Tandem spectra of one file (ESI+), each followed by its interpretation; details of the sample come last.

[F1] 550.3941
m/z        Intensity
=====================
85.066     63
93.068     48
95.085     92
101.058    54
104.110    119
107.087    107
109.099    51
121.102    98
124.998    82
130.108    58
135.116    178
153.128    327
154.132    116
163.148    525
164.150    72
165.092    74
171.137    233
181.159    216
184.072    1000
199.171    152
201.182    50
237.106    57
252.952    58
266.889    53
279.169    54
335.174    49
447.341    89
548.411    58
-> Low-mass fragments fit 163.148 C12H19+, 135.116 C10H15+, 95.085 C7H11+. Retention time: 8.1 min.

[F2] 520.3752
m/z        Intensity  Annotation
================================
95.086     22
98.985     38
142.023    20
155.010    67         C3H8O5P+
184.072    29
348.362    1000       C24H46N+
349.366    236
350.368    31
366.372    289        C24H48NO+
367.377    76
446.336    43
447.342    22
502.360    24
520.372    51         C27H55NO6P+ precursor
-> Likely the lipid LPE O-22:2 (C27H54NO6P, [M+H]+). Confidence 0.89. Retention time: 8.4 min.

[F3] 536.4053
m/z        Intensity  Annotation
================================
86.096     49         C5H12N+
98.985     25
104.039    25
104.107    878        C5H14NO+
105.958    20
123.113    21
125.000    202        C2H6O4P+
126.015    26
166.060    49
167.983    45
181.025    21
184.073    1000       C5H15NO4P+
185.076    72
239.124    25
341.298    23
371.181    20
394.338    31
465.717    25
475.255    132
476.257    39
518.412    37
536.404    680        C28H59NO6P+ precursor
-> A weak lead: LPC O-20:1, C28H58NO6P, [M+H]+. Confidence 0.91. Retention time: 7.7 min.

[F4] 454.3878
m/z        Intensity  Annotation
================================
85.029     1000       C4H5O2+
97.065     63         C6H9O+
97.098     68
107.085    124        C8H11+
109.061    74
121.100    81         C9H13+
135.083    64
144.101    158        C7H14NO2+
145.104    168
147.138    94         C8H19O2+
153.126    69
191.064    66
221.115    63
249.106    73
254.115    82
263.126    78
268.084    77
281.100    66
287.150    65
293.292    89
294.287    96
295.157    63
309.128    67
311.307    93
325.166    93
339.249    97
395.319    193
454.388    743        C27H52NO4+ precursor
-> Tentative composition C27H52NO4+. Confidence 0.80. Retention time: 8.3 min.

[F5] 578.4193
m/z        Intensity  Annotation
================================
86.099     55
114.070    39
137.056    38
167.105    57         C10H15O2+
169.092    55
179.069    37
183.186    47
184.072    1000       C5H15NO4P+
185.075    182
186.053    37
187.038    41         C11H7O3+
203.030    36
233.107    39
235.105    35
240.908    44
259.136    49
276.156    50
293.092    37
295.109    37
306.204    38
351.190    35
351.255    37
364.323    111
376.262    42
379.178    100
407.196    72
467.375    42
515.334    47
-> A weak lead: LPC 22:1, C30H60NO7P, [M+H]+. A better scan would help confirm this. Confidence 0.56. Retention time: 8.1 min.

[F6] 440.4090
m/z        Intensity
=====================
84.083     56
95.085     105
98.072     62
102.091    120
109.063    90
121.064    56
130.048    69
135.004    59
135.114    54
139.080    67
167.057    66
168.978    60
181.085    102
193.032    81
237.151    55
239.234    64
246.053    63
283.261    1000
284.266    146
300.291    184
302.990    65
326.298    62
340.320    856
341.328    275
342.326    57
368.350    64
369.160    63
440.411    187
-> Tentative composition C27H54NO3+. A better scan would help confirm this. Retention time: 7.8 min.

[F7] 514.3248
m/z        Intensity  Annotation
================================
86.097     35
95.083     36
97.065     39
104.110    61
109.099    36
123.042    40
123.113    35
125.094    37
132.105    36
133.087    37
137.130    50
145.996    37
176.991    428        C3H7NaO5P+
185.162    41
194.997    42
211.088    45
221.079    37
229.101    40
317.243    37
364.308    40
391.309    66
453.270    65
467.390    38
471.283    1000       C23H45NaO6P+
472.288    206
473.290    61
511.390    55
514.325    110        C25H50NNaO6P+ precursor
-> A weak lead: LPE O-20:2, C25H50NO6P, [M+Na]+. Confidence 0.56. Retention time: 7.7 min.

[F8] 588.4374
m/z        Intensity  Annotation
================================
91.054     48         C7H7+
93.068     38
104.107    1000       C5H14NO+
119.083    39
120.091    44
124.999    167
129.070    35
134.970    34
135.113    42
165.051    42
169.089    43
181.021    71
183.146    39
184.073    480        C5H15NO4P+
185.079    81
193.087    39
193.937    35
195.117    37
198.971    42
250.113    34
269.100    34
271.121    35
296.942    36
329.153    34
336.200    36
403.288    41
586.421    90
588.440    204        C32H63NO6P+ precursor
-> Ion C32H63NO6P+, likely [M+H-H2O]+ of C32H64NO7P; structure open. Confidence 0.74. Retention time: 8.1 min.

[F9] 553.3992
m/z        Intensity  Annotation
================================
95.086     63         C7H11+
131.071    74
132.988    80
135.002    60
149.061    57
157.102    70
163.110    158
181.097    1000       C9H13N2O2+
182.096    108        C13H12N+
191.067    67
197.079    64
219.174    153        C15H23O+ (piece *Cc1cc(C(C)(C)C)c(O)c(C(C)(C)C)c1)
237.111    127        C13H17O4+
237.161    976
237.241    66
238.158    170        C17H20N+
259.165    106        C12H23N2O4+
280.129    65
293.225    103        C22H29+
294.224    104
325.100    67
329.149    343        C18H21N2O4+
330.150    89
361.229    57
385.216    169
439.236    59
441.272    101
521.947    57
-> [M+H]+ of C34H52N2O4, probably Antioxidant 1024, CC(C)(C)c1cc(CCC(=O)NNC(=O)CCc2cc(C(C)(C)C)c(O)c(C(C)(C)C)c2)cc(C(C)(C)C)c1O. Likely class: Benzene and substituted derivatives. Confidence 0.86. Retention time: 7.9 min.
Possible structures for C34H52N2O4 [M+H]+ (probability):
Antioxidant 1024, CC(C)(C)c1cc(CCC(=O)NNC(=O)CCc2cc(C(C)(C)C)c(O)c(C(C)(C)C)c2)cc(C(C)(C)C)c1O, p=0.86
other, p=0.14

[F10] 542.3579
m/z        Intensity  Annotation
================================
104.106    76         C5H14NO+
120.964    58
123.042    62         C5H8NaO2+
123.077    53         C6H12NaO+
133.077    46
135.002    69
146.994    38
152.080    41
168.031    46
176.991    427
181.082    93
184.074    57
207.101    48         C12H15O3+
208.096    40         C11H14NO3+
209.112    37
223.084    47
239.124    81
267.125    41
269.236    58
293.174    49
309.133    41
359.198    39
411.133    65
481.306    124
499.316    1000       C25H49NaO6P+
500.319    270
501.334    113        C27H50O6P+
542.361    38         C27H54NNaO6P+ precursor
-> Tentative composition C27H54NNaO6P+. This ion alone may not settle the call. Confidence 0.79. Retention time: 8.4 min.

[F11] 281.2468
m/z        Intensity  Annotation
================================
79.058     245
81.070     316        C6H9+
91.055     755        C7H7+
92.062     88
93.071     222
95.086     1000       C7H11+
97.065     105        C6H9O+
105.070    711        C8H9+
106.075    107
108.090    114
109.101    578        C8H13+
113.064    83
117.069    79         C9H9+
119.084    521        C9H11+
121.103    114
123.117    220        C9H15+
131.086    79
133.101    645        C10H13+
134.109    134        C10H14+•
145.096    76
147.118    168
151.111    93         C10H15O+
161.131    95
165.126    90
179.145    175
198.973    81
219.210    81         C16H27+
245.227    116        C18H29+
-> A weak lead: FA 18:2, C18H32O2, [M+H]+. Confidence 0.56. Retention time: 8.5 min.

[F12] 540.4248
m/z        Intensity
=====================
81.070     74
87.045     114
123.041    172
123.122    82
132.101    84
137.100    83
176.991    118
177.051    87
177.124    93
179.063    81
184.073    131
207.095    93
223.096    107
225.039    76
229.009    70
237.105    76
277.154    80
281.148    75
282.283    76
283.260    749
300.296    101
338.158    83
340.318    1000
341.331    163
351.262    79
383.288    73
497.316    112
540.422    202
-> Tentative composition C31H58NO6+. Retention time: 8.0 min.

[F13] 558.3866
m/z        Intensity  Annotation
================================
91.055     44         C7H7+
104.106    179        C5H14NO+
138.064    32
144.076    37
146.980    67         C2H5NaO4P+
169.087    36
176.079    30
181.079    50
184.071    43
197.073    33
211.094    30
221.110    31
231.131    33
241.124    29
241.228    45
248.981    38
255.123    37
256.133    31
268.092    39
279.119    31
303.271    29
337.154    33
373.999    30
387.366    35
497.281    30
498.316    31
499.315    1000       C25H49NaO6P+
500.320    269
-> Ion C28H58NNaO6P+, likely [M+Na]+ of C28H58NO6P; structure open. Confidence 0.84. Retention time: 7.7 min.

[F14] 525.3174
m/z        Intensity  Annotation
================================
86.098     83
95.086     154        C7H11+
97.102     66         C7H13+
98.983     99         H4O4P+
106.050    60
109.111    67
111.117    128        C8H15+
123.115    85
135.117    76         C10H15+
155.015    111
173.020    120        C3H10O6P+
173.115    50
177.094    53
179.101    52
184.075    259
209.081    78         C11H13O4+
224.086    51
245.101    55         C11H17O6+
265.254    74
279.269    112
312.291    124
337.269    49
339.288    223        C21H39O3+
341.303    226        C21H41O3+
342.311    114
353.304    1000       C22H41O3+
354.306    377
421.280    60
-> Tentative composition C25H50O9P+. Confidence 0.58. Retention time: 7.8 min.

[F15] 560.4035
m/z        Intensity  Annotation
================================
86.098     90
104.108    347
105.113    44
117.074    45
135.073    41
137.136    40
146.984    59         C4H4O4P+
149.138    40
163.121    50
175.992    43
181.033    69
209.082    37
240.108    43
249.105    63
259.095    49
262.113    42
277.166    41
279.230    46         C18H31O2+
305.252    38
319.217    54
363.204    44
499.318    119
500.312    40
501.330    1000       C25H51NaO6P+
502.332    342
503.290    42
503.329    93
560.400    88         C28H60NNaO6P+ precursor
-> Ion C28H60NNaO6P+, likely [M+Na]+ of C28H60NO6P; structure open. This ion alone may not settle the call. Confidence 0.76. Retention time: 8.5 min.

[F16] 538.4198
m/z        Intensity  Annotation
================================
99.044     70         C5H7O2+
104.108    680        C5H14NO+
105.112    213
123.042    107
123.072    85
125.002    68
143.009    76
145.998    66
155.141    63
165.094    83
178.004    64
181.023    128
184.073    1000       C5H15NO4P+
199.152    64
209.080    107
223.094    89
228.976    76
241.103    78
251.100    81
311.149    97
339.307    75
361.027    66
450.358    74
469.341    73
484.319    72
499.315    408
532.750    76
538.418    340        C28H61NO6P+ precursor
-> A weak lead: LPC O-20:0, C28H60NO6P, [M+H]+. A better scan would help confirm this. Confidence 0.58. Retention time: 8.4 min.

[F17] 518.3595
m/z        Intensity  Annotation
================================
83.094     50
95.086     58         C7H11+
98.986     34
107.086    56         C8H11+
119.085    52         C9H11+
121.061    35
155.010    172        C3H8O5P+
184.074    129        C12H10NO+
189.092    36
189.161    36
235.981    42
239.163    36
252.287    40
262.248    55
320.329    36
330.164    37
346.345    1000       C24H44N+
347.348    361
348.359    58
364.356    401        C24H46NO+
365.363    131
366.327    34
373.312    44
405.220    39
444.322    59         C24H47NO4P+
500.349    95         C27H51NO5P+
502.332    35
518.357    132        C27H53NO6P+ precursor
-> Ion C27H53NO6P+, likely [M+H]+ of C27H52NO6P; structure open. Confidence 0.89. Retention time: 7.8 min.

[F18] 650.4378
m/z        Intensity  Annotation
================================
124.987    82
129.101    53
133.090    69
137.062    68
155.009    49
169.081    75
171.020    53         C7H8O3P+
179.111    65
184.073    1000       C5H15NO4P+
185.084    106        C12H11NO+•
202.112    53
208.142    58
235.134    91
262.186    46
278.077    50         C10H17NO6P+
285.125    57         C14H22O4P+
296.929    48
333.095    49
337.100    46
349.200    63         C20H29O5+
365.225    54
368.386    49
372.026    59
491.308    58
503.224    75
559.294    46
626.392    47
650.447    173
-> Likely the lipid PC 25:1;O (C33H64NO9P, [M+H]+). Confidence 0.74. Retention time: 7.8 min.

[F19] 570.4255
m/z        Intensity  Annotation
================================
121.067    25
149.060    71         C9H9O2+
165.087    24
167.088    26
181.098    504        C9H13N2O2+
199.970    22
205.119    38
219.174    146        C15H23O+
234.946    26
237.158    1000       C13H21N2O2+
237.234    22
238.164    140
255.122    23
269.254    23
281.103    24
293.221    71         C17H29N2O2+
329.150    358
329.271    23
330.150    78
365.155    23
385.210    332        C22H29N2O4+
385.265    22
386.210    95
387.213    30
441.270    227
442.279    121
497.247    28
497.341    34
-> Tentative composition C34H56N3O4+. This ion alone may not settle the call. Confidence 0.73. Retention time: 7.9 min.

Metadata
Organism or sample type: Homo sapiens
Instrument: maXis
Method: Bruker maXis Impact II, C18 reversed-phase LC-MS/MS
Clinical group: cystic fibrosis
Extract: ethyl acetate and methanol
Material: sputum
Dataset: Longitudinal CF Sputum Samples
Keywords: Cystic Fibrosis
MassIVE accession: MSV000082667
